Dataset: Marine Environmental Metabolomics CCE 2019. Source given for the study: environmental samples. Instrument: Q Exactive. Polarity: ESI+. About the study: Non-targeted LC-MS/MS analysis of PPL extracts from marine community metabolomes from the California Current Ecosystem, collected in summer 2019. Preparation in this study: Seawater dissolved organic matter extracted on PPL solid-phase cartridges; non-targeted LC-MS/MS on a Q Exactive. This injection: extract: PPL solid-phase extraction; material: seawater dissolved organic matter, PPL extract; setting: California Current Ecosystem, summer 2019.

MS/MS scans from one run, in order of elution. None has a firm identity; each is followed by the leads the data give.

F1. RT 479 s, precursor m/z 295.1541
> Peak: 85.0655, Intensity: 34 (C5H9O+)
> Peak: 181.0865, Intensity: 20 (C10H13O3+ (loss of C6H10O2))
> Peak: 197.0810, Intensity: 100 (C10H13O4+ (loss of C6H10O))
> Peak: 203.1069, Intensity: 19 (C13H15O2+ (loss of C3H8O3))
> Peak: 217.1219, Intensity: 25 (C14H17O2+ (loss of C2H6O3))
> Peak: 221.9915, Intensity: 41
> Peak: 235.0968, Intensity: 24 (C13H15O4+ (loss of C3H8O))
> Peak: 245.1176, Intensity: 31 (C15H17O3+ (loss of CH6O2))
> Peak: 263.1275, Intensity: 21 (C15H19O4+ (loss of CH4O))
> Peak: 277.1440, Intensity: 27 (C16H21O4+ (loss of H2O))
Ion C16H23O5+, likely [M+H]+ of C16H22O5; structure open. Confidence 0.78.
Possible structures for C16H22O5 [M+H]+ (probability): COC1=C(OC)C(=O)C(CC=C(C)CCCO)=C(C)C1=O 0.21; none of these 0.79

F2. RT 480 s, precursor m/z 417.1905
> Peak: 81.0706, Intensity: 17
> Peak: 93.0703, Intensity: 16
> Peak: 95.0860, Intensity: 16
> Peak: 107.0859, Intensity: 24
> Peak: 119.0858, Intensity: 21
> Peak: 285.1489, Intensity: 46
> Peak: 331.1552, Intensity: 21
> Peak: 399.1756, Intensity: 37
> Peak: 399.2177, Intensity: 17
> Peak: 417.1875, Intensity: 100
Neutral losses: C5H8O4 to 285.1489. Small ions: 119.0858 C9H11+, 107.0859 C8H11+, 95.0860 C7H11+, 93.0703 C7H9+.

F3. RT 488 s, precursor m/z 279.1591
> Peak: 97.0653, Intensity: 24 (C6H9O+ (loss of C10H14O3))
> Peak: 113.0965, Intensity: 35 (C7H13O+ (loss of C9H10O3))
> Peak: 121.0287, Intensity: 81 (C7H5O2+ (loss of C9H18O2))
> Peak: 155.1067, Intensity: 76 (C9H15O2+ (loss of C7H8O2))
> Peak: 180.0337, Intensity: 28
> Peak: 219.1375, Intensity: 21 (C14H19O2+ (loss of C2H4O2))
> Peak: 233.1535, Intensity: 31 (C15H21O2+ (loss of CH2O2))
> Peak: 247.0965, Intensity: 100
> Peak: 261.1490, Intensity: 32 (C16H21O3+ (loss of H2O))
> Peak: 279.1592, Intensity: 49 (C16H23O4+ precursor)
Ion C16H23O4+, likely [M+H]+ of C16H22O4; structure open. Confidence 0.84.

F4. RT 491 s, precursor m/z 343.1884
> Peak: 83.0862, Intensity: 41 (C6H11+)
> Peak: 93.0705, Intensity: 10 (C7H9+)
> Peak: 98.9847, Intensity: 100 (H4O4P+)
> Peak: 101.0966, Intensity: 34 (C6H13O+)
> Peak: 125.0001, Intensity: 29 (C2H6O4P+)
> Peak: 143.0105, Intensity: 77 (C2H8O5P+)
> Peak: 199.0733, Intensity: 27 (C6H16O5P+ (loss of C8H16O2))
> Peak: 243.0993, Intensity: 88 (C8H20O6P+ (loss of C6H12O))
> Peak: 311.1959, Intensity: 12
> Peak: 343.1902, Intensity: 33 (C14H32O7P+ precursor)
[M+H]+ of C14H31O7P; best candidate, uncertain: bis(2-butoxyethyl) 2-hydroxyethyl phosphate, CCCCOCCOP(=O)(OCCO)OCCOCCCC. Class: Organic phosphoric acids and derivatives. Confidence 0.60.
Possible structures for C14H31O7P [M+H]+ (probability): bis(2-butoxyethyl) 2-hydroxyethyl phosphate, CCCCOCCOP(=O)(OCCO)OCCOCCCC 0.60; CCCCOCCOCCOP(=O)(O)OCCOCCCC (in silico) 0.05; none of these 0.35

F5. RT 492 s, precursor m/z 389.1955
> Peak: 93.0705, Intensity: 22 (C7H9+)
> Peak: 107.0860, Intensity: 25 (C8H11+)
> Peak: 119.0857, Intensity: 31 (C9H11+)
> Peak: 133.1014, Intensity: 22
> Peak: 297.1859, Intensity: 22 (C20H25O2+ (loss of C2H4O4))
> Peak: 325.1803, Intensity: 34 (C21H25O3+ (loss of CH2O2 + H2O))
> Peak: 343.1903, Intensity: 23 (C21H27O4+ (loss of CH2O2))
> Peak: 353.1746, Intensity: 22 (C22H25O4+ (loss of 2 H2O))
> Peak: 371.1837, Intensity: 41
> Peak: 389.1952, Intensity: 100 (C22H29O6+ precursor)
The ion is C22H29O6+. Confidence 1.00.

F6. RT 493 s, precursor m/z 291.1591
> Peak: 107.0859, Intensity: 32 (C8H11+ (loss of C9H12O4))
> Peak: 119.0858, Intensity: 36 (C9H11+ (loss of C8H12O4))
> Peak: 145.1014, Intensity: 36
> Peak: 171.1170, Intensity: 33 (C13H15+ (loss of C4H8O4))
> Peak: 185.1327, Intensity: 31 (C14H17+ (loss of C3H6O4))
> Peak: 231.1379, Intensity: 38 (C15H19O2+ (loss of C2H4O2))
> Peak: 245.1534, Intensity: 49 (C16H21O2+ (loss of CH2O2))
> Peak: 273.1491, Intensity: 61 (C17H21O3+ (loss of H2O))
> Peak: 273.1853, Intensity: 91
> Peak: 291.1595, Intensity: 100 (C17H23O4+ precursor)
The ion is C17H23O4+. Confidence 1.00.

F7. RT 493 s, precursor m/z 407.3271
> Peak: 81.0705, Intensity: 23 (C6H9+)
> Peak: 100.0762, Intensity: 100 (C5H10NO+)
> Peak: 125.1076, Intensity: 8 (C7H13N2+)
> Peak: 126.0916, Intensity: 16 (C7H12NO+)
> Peak: 168.1384, Intensity: 75 (C10H18NO+)
> Peak: 185.1286, Intensity: 18 (C9H17N2O2+)
> Peak: 186.1126, Intensity: 30 (C9H16NO3+)
> Peak: 203.1392, Intensity: 16 (C9H19N2O3+)
> Peak: 271.2016, Intensity: 43 (C14H27N2O3+ (loss of C10H16))
> Peak: 407.3270, Intensity: 47 (C24H43N2O3+ precursor)
Ion C24H43N2O3+, likely [M+H]+ of C24H42N2O3; structure open. Confidence 0.81.

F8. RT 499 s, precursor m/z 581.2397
> Peak: 212.1080, Intensity: 12 (C14H14NO+)
> Peak: 239.1181, Intensity: 14 (C15H15N2O+)
> Peak: 241.1338, Intensity: 30 (C15H17N2O+)
> Peak: 254.1054, Intensity: 16 (C15H14N2O2+•)
> Peak: 267.1130, Intensity: 100 (C16H15N2O2+)
> Peak: 284.1154, Intensity: 5
> Peak: 285.1236, Intensity: 43 (C16H17N2O3+)
> Peak: 581.2396, Intensity: 16 (C33H33N4O6+ precursor)
Best ion formula, uncertain: C33H33N4O6+. Confidence 0.86.

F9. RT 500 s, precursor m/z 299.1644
> Peak: 119.0859, Intensity: 16 (C9H11+ (loss of C10H12O3))
> Peak: 147.0807, Intensity: 32 (C10H11O+ (loss of C9H12O2))
> Peak: 157.1013, Intensity: 16
> Peak: 159.0801, Intensity: 18 (C11H11O+ (loss of C8H12O2))
> Peak: 187.0755, Intensity: 79 (C12H11O2+ (loss of C7H12O))
> Peak: 243.0654, Intensity: 100
> Peak: 243.1383, Intensity: 33 (C16H19O2+ (loss of C3H4O))
> Peak: 253.1595, Intensity: 20 (C18H21O+ (loss of CH2O2))
> Peak: 281.1543, Intensity: 24 (C19H21O2+ (loss of H2O))
> Peak: 299.1647, Intensity: 89 (C19H23O3+ precursor)
The ion is C19H23O3+. Possibly formed in the source. Confidence 0.94.

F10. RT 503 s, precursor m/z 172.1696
> Peak: 116.1073, Intensity: 21 (C6H14NO+ (loss of C4H8))
> Peak: 130.1592, Intensity: 23 (C8H20N+ (loss of C2H2O))
> Peak: 172.1696, Intensity: 100 (C10H22NO+ precursor)
Ion C10H22NO+, likely [M+H]+ of C10H21NO; structure open. Class: Carboxylic acids and derivatives. Confidence 0.99.
Possible structures for C10H21NO [M+H]+ (probability): N,N-Dibutylacetamide, CCCCN(CCCC)C(C)=O 0.39; none of these 0.61

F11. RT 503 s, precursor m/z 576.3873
> Peak: 93.0705, Intensity: 5 (C7H9+)
> Peak: 109.0650, Intensity: 5 (C7H9O+)
> Peak: 133.1021, Intensity: 5
> Peak: 145.1014, Intensity: 5
> Peak: 149.0967, Intensity: 4 (C10H13O+)
> Peak: 293.1734, Intensity: 21 (C15H26NaO4+)
> Peak: 306.2050, Intensity: 7 (C16H29NNaO3+)
> Peak: 419.2821, Intensity: 4
> Peak: 502.3502, Intensity: 43 (C28H49NNaO5+ (loss of C3H6O2))
> Peak: 576.3879, Intensity: 100 (C31H55NNaO7+ precursor)
Ion C31H55NNaO7+, likely [M+Na]+ of C31H55NO7; structure open. Confidence 0.84.

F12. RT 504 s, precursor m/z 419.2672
> Peak: 81.0706, Intensity: 42 (C6H9+)
> Peak: 93.0707, Intensity: 42 (C7H9+)
> Peak: 95.0861, Intensity: 46 (C7H11+)
> Peak: 107.0858, Intensity: 38 (C8H11+)
> Peak: 109.1015, Intensity: 35 (C8H13+)
> Peak: 119.0859, Intensity: 47 (C9H11+)
> Peak: 121.1014, Intensity: 38 (C9H13+)
> Peak: 145.1015, Intensity: 46
> Peak: 260.2376, Intensity: 47 (C18H30N+ (loss of C2H10NO5P))
> Peak: 301.9001, Intensity: 100
Ion C20H40N2O5P+, likely [M+H]+ of C20H39N2O5P; structure open. Class: Organic phosphoric acids and derivatives. A better scan would help confirm this. Confidence 0.85.
Possible structures for C20H39N2O5P [M+H]+ (probability): CCCCCCCC=CC=CCCC=CC(O)C(N)COP(=O)(O)OCCN (in silico) 0.14; none of these 0.86

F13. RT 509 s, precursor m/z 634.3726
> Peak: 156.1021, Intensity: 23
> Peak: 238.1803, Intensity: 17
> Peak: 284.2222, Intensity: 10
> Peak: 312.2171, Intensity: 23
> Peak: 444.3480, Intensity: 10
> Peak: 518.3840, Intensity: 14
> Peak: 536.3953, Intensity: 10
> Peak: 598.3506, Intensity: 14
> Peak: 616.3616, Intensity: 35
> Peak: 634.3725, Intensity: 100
Neutral losses: H3PO4 to 536.3953. Small ions: 156.1021 C8H14NO2+. Tentative formulas, best first: C31H57NO10P+ (score 0.47, explains 95%).

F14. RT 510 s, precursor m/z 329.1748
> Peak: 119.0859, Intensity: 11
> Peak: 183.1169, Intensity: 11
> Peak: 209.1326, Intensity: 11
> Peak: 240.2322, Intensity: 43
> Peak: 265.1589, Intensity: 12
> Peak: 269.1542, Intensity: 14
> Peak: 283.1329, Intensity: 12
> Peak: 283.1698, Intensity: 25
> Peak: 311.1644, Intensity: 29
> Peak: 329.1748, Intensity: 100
Neutral losses: H2O to 311.1644, CH2O2 to 283.1698, C2H4O2 to 269.1542, CH2O2 + H2O to 265.1589. Small ions: 119.0859 C9H11+.

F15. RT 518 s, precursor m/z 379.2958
> Peak: 81.0706, Intensity: 37 (C6H9+)
> Peak: 95.0861, Intensity: 33 (C7H11+)
> Peak: 107.0861, Intensity: 22 (C8H11+)
> Peak: 109.1018, Intensity: 29 (C8H13+)
> Peak: 114.0917, Intensity: 100 (C6H12NO+)
> Peak: 121.1014, Intensity: 21 (C9H13+)
> Peak: 131.1181, Intensity: 29 (C6H15N2O+)
> Peak: 149.1329, Intensity: 19 (C11H17+)
> Peak: 175.1081, Intensity: 51 (C7H15N2O3+)
> Peak: 379.2936, Intensity: 32 (C22H39N2O3+ precursor)
Ion C22H39N2O3+, likely [M+H]+ of C22H38N2O3; structure open. Confidence 0.88.
